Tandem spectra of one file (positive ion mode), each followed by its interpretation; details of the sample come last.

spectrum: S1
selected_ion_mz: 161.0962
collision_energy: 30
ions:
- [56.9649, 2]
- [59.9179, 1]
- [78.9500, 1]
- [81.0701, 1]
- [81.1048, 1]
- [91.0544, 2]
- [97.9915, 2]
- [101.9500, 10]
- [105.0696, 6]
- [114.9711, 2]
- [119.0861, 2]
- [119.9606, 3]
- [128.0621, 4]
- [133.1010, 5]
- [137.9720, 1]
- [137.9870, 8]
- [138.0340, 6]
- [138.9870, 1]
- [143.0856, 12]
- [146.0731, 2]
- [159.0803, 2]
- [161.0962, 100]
Tentative composition C11H13O+. Retention 587 s.

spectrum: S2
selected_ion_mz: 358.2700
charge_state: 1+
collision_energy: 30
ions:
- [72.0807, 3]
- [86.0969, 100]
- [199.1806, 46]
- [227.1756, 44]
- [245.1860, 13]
Ion C18H36N3O4+, likely [M+H]+ of C18H35N3O4; structure open. Retention 588 s.
Fragment ions: m/z 86.0969 C5H12N+; m/z 199.1806 C11H23N2O+; m/z 227.1756 C12H23N2O2+; m/z 245.1860 C12H25N2O3+
Structure candidates for C18H35N3O4 [M+H]+, most likely first: Leu-leu-leu, CC(C)CC(N)C(=O)NC(CC(C)C)C(=O)NC(CC(C)C)C(=O)O (0.15); Ile-Ile-Ile, CCC(C)C(N)C(=O)NC(C(=O)NC(C(=O)O)C(C)CC)C(C)CC (0.04); none of these (0.81)

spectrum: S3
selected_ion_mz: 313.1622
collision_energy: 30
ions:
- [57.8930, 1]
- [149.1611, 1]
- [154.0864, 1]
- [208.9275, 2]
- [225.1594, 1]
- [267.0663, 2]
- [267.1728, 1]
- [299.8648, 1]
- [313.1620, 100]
The ion is C14H26NaO6+. Another ion of the same compound would help confirm this. Retention 588 s.

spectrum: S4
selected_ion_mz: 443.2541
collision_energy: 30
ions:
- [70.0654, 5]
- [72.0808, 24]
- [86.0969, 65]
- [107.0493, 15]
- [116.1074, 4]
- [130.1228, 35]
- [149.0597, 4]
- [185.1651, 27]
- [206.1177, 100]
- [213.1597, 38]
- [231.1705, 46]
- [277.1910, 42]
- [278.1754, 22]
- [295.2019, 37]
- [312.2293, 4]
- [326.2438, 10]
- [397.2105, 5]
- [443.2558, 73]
Formula candidates: C25H35N2O5+ (score 0.85, explains 90%). The first would be C25H34N2O5 as [M+H]+. If C25H35N2O5+: assigned ions: 295.2019 C16H27N2O3+, 278.1754 C16H24NO3+, 277.1910 C16H25N2O2+, 231.1705 C11H23N2O3+, 213.1597 C11H21N2O2+, 206.1177 C12H16NO2+, 185.1651 C10H21N2O+, 130.1228 C7H16NO+, 116.1074 C6H14NO+, 107.0493 C7H7O+, 86.0969 C5H12N+, 72.0808 C4H10N+, 70.0654 C4H8N+. Retention 588 s.

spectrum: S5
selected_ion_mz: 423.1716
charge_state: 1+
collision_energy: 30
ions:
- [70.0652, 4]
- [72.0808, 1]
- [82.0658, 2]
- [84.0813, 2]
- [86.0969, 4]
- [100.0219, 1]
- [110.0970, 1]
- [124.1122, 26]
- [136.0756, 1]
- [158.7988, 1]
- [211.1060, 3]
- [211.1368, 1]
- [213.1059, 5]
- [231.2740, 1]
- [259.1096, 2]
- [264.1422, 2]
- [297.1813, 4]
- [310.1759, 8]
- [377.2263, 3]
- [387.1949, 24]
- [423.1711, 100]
Ion C18H32ClN2O5S+, likely [M+H]+ of C18H31ClN2O5S; structure open. Likely class: Carboxylic acids and derivatives. This scan alone may not settle the call. Retention 589 s.
Fragment ions: m/z 70.0652 C4H8N+; m/z 72.0808 C4H10N+; m/z 82.0658 C5H8N+; m/z 84.0813 C5H10N+; m/z 86.0969 C5H12N+; m/z 100.0219 C4H6NS+; m/z 110.0970 C7H12N+; m/z 124.1122 C8H14N+; m/z 213.1059 C10H17N2OS+; m/z 259.1096 C13H20ClO3+; m/z 264.1422 C15H22NOS+; m/z 297.1813 C15H25N2O4+; m/z 387.1949 C18H31N2O5S+; m/z 423.1711 C18H32ClN2O5S+ precursor
Structure candidates for C18H31ClN2O5S [M+H]+, most likely first: CCCC1=CC(C(=O)NC(C(C)Cl)C2OC(SC)C(O)C(O)C2O)N(C)C1 (0.26); CC=C1CCNC(C(=O)NC(C(C)Cl)C2OC(SC)C(O)C(O)C2O)CC1 (0.04); CCCC1(C(=O)NC(C(C)Cl)C2OC(SC)C(O)C(O)C2O)CC=CCN1 (0.04); none of these (0.66)

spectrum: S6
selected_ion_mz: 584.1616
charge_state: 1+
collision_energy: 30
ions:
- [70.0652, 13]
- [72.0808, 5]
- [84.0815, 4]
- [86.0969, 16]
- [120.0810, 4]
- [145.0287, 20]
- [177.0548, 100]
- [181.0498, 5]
Tentative composition C25H30NO15+. Retention 589 s.
Fragment ions: m/z 145.0287 C9H5O2+; m/z 177.0548 C10H9O3+; m/z 181.0498 C9H9O4+
Structure candidates for C25H26O15 [M+NH4]+, most likely first: COc1cc(C=CC(=O)OC(C(=O)O)C(O)C(O)C(OC(=O)c2cc(OC)c(O)c(OC)c2)C(=O)O)ccc1O (in silico) (0.09); COc1cc(C=CC(=O)OC(C(O)C(=O)O)C(O)C(OC(=O)c2cc(OC)c(O)c(OC)c2)C(=O)O)ccc1O (in silico) (0.04); none of these (0.87)

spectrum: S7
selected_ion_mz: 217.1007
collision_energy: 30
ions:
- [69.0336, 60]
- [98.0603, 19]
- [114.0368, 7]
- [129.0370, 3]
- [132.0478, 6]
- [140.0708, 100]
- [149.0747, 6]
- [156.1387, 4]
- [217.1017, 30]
Ion C9H17N2O2S+, likely [M+H]+ of C9H16N2O2S; structure open. Retention 589 s.
Fragment ions: m/z 69.0336 C4H5O+; m/z 98.0603 C5H8NO+; m/z 114.0368 C5H8NS+; m/z 132.0478 C5H10NOS+; m/z 140.0708 C7H10NO2+; m/z 149.0747 C5H13N2OS+; m/z 217.1017 C9H17N2O2S+ precursor

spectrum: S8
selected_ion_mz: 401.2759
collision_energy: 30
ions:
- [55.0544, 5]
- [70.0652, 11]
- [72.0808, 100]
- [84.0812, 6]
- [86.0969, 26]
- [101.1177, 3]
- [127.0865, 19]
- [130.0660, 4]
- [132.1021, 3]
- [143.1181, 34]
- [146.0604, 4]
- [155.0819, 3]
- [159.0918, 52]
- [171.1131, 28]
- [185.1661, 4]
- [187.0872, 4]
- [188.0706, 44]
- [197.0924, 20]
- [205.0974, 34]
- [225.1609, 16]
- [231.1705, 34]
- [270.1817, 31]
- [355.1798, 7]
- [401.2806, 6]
Tentative composition C19H37N4O5+. Retention 589 s.
Fragment ions: m/z 55.0544 C4H7+; m/z 70.0652 C4H8N+; m/z 72.0808 C4H10N+; m/z 84.0812 C5H10N+; m/z 86.0969 C5H12N+; m/z 127.0865 C6H11N2O+; m/z 143.1181 C7H15N2O+; m/z 146.0604 C9H8NO+; m/z 159.0918 C10H11N2+; m/z 171.1131 C8H15N2O2+; m/z 187.0872 C11H11N2O+; m/z 188.0706 C11H10NO2+; m/z 197.0924 C9H13N2O3+; m/z 205.0974 C11H13N2O2+; m/z 225.1609 C12H21N2O2+; m/z 231.1705 C11H23N2O3+; m/z 270.1817 C13H24N3O3+; m/z 401.2806 C19H37N4O5+ precursor

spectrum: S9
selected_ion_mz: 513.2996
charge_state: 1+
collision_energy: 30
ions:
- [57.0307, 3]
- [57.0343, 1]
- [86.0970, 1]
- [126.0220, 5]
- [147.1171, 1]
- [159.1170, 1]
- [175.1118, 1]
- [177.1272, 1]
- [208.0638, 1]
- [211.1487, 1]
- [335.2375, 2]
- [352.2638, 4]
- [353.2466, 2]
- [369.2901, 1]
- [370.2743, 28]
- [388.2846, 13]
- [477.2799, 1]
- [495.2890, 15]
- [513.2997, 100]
Ion C26H45N2O6S+, likely [M+H]+ of C26H44N2O6S; structure open. Likely class: Steroids and steroid derivatives. Retention 590 s.
Fragment ions: m/z 57.0343 C3H5O+; m/z 126.0220 C2H8NO3S+; m/z 159.1170 C12H15+; m/z 208.0638 C7H14NO4S+; m/z 352.2638 C24H34NO+; m/z 369.2901 C24H37N2O+; m/z 370.2743 C24H36NO2+; m/z 388.2846 C24H38NO3+; m/z 477.2799 C26H41N2O4S+; m/z 495.2890 C26H43N2O5S+; m/z 513.2997 C26H45N2O6S+ precursor

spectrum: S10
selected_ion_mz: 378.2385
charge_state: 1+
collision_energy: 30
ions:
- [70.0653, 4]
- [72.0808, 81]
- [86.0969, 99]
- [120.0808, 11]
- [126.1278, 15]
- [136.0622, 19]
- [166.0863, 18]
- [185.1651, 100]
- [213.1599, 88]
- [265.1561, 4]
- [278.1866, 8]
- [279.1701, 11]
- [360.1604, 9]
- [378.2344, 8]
Tentatively Ile-Val-Phe, CCC(C)C(N)C(=O)NC(C(=O)NC(Cc1ccccc1)C(=O)O)C(C)C or a related isomer (C20H31N3O4, [M+H]+). Retention 590 s.
Fragment ions: m/z 72.0808 C4H10N+; m/z 86.0969 C5H12N+; m/z 120.0808 C8H10N+; m/z 126.1278 C8H16N+; m/z 166.0863 C9H12NO2+; m/z 185.1651 C10H21N2O+; m/z 213.1599 C11H21N2O2+; m/z 278.1866 C15H24N3O2+; m/z 279.1701 C15H23N2O3+
Structure candidates for C20H31N3O4 [M+H]+, most likely first: Ile-Val-Phe, CCC(C)C(N)C(=O)NC(C(=O)NC(Cc1ccccc1)C(=O)O)C(C)C (0.26); Leu-Val-Phe, CC(C)CC(N)C(=O)NC(C(=O)NC(Cc1ccccc1)C(=O)O)C(C)C (0.04); Val-Ile-Phe, CCC(C)C(NC(=O)C(N)C(C)C)C(=O)NC(Cc1ccccc1)C(=O)O (0.03); none of these (0.67)

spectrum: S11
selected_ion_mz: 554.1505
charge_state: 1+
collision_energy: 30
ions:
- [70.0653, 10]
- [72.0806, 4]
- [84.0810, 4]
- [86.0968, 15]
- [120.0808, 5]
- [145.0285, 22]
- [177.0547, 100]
Ion C24H28NO14+, likely [M+NH4]+ of C24H24O14; structure open. Retention 591 s.
Fragment ions: m/z 145.0285 C9H5O2+; m/z 177.0547 C10H9O3+
Structure candidates for C24H24O14 [M+NH4]+, most likely first: COc1cc(C=CC(=O)OC(C(O)C(=O)O)C(O)C(OC(=O)c2ccc(O)c(OC)c2)C(=O)O)ccc1O (in silico) (0.07); COc1cc(C=CC(=O)OC(C(=O)O)C(O)C(O)C(OC(=O)c2ccc(O)c(OC)c2)C(=O)O)ccc1O (in silico) (0.06); none of these (0.87)

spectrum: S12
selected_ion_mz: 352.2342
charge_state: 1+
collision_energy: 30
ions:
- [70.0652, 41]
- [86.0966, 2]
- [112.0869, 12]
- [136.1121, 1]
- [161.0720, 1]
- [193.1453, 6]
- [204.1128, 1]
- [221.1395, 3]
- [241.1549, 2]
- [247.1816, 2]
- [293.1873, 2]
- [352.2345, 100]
Formula candidates: C17H30N5O3+ (score 0.80, explains 71%). The first would be C17H29N5O3 as [M+H]+. If C17H30N5O3+: main product ions: 247.1816 C15H23N2O+, 241.1549 C12H21N2O3+, 193.1453 C10H17N4+, 112.0869 C5H10N3+, 70.0652 C4H8N+. Retention 591 s.

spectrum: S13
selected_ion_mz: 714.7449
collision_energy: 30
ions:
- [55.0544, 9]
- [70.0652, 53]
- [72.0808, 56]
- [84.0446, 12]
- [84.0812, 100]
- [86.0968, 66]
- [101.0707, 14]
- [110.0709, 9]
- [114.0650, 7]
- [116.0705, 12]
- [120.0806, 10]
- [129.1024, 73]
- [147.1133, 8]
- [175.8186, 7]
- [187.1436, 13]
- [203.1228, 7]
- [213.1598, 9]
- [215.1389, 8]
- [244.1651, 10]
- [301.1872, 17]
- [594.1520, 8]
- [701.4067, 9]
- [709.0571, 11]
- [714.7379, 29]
Low-mass fragments fit 147.1133 C6H15N2O2+, 129.1024 C6H13N2O+, 120.0806 C8H10N+, 116.0705 C5H10NO2+, 110.0709 C5H8N3+, 101.0707 C4H9N2O+, 86.0968 C5H12N+, 84.0812 C5H10N+, 84.0446 C4H6NO+, 72.0808 C4H10N+, 70.0652 C4H8N+, 55.0544 C4H7+. Possible markers: 86.0968 (leucine or isoleucine immonium), 84.0812 (lysine or pipecolate immonium), 70.0652 (proline immonium). The spectrum may be mixed. Retention 592 s.

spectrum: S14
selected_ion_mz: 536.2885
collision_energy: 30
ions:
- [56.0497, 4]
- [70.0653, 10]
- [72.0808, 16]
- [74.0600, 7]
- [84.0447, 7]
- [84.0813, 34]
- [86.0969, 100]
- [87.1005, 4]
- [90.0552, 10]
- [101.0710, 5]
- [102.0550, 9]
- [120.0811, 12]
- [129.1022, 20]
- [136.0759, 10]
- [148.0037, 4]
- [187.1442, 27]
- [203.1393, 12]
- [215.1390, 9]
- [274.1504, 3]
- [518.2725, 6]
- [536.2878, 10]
Low-mass fragments fit 136.0759 C8H10NO+, 129.1022 C6H13N2O+, 120.0811 C8H10N+, 102.0550 C4H8NO2+, 90.0552 C3H8NO2+, 86.0969 C5H12N+, 84.0813 C5H10N+, 84.0447 C4H6NO+, 74.0600 C3H8NO+, 72.0808 C4H10N+, 70.0653 C4H8N+. Possible markers: 86.0969 (leucine or isoleucine immonium), 84.0813 (lysine or pipecolate immonium). Retention 592 s.

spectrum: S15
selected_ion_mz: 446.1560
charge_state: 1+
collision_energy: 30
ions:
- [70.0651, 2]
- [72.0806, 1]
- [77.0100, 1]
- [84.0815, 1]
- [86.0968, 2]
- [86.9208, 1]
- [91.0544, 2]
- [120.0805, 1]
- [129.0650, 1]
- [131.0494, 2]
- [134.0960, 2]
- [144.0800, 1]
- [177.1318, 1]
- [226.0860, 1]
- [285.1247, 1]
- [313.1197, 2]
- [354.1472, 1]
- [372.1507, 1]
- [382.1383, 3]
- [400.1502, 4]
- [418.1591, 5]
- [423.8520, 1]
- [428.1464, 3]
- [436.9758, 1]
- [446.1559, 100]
Ion C21H24N3O8+, likely [M+H]+ of C21H23N3O8; structure open. Retention 592 s.
Fragment ions: m/z 70.0651 C4H8N+; m/z 72.0806 C4H10N+; m/z 84.0815 C5H10N+; m/z 86.0968 C5H12N+; m/z 91.0544 C7H7+; m/z 120.0805 C8H10N+; m/z 129.0650 C5H9N2O2+; m/z 131.0494 C9H7O+; m/z 134.0960 C9H12N+; m/z 144.0800 C10H10N+; m/z 226.0860 C14H12NO2+; m/z 382.1383 C17H22N2O8+•; m/z 400.1502 C20H22N3O6+; m/z 428.1464 C21H22N3O7+; m/z 446.1559 C21H24N3O8+ precursor

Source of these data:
MS platform: Thermo Q Exactive Orbitrap
Run type: pooled QC
This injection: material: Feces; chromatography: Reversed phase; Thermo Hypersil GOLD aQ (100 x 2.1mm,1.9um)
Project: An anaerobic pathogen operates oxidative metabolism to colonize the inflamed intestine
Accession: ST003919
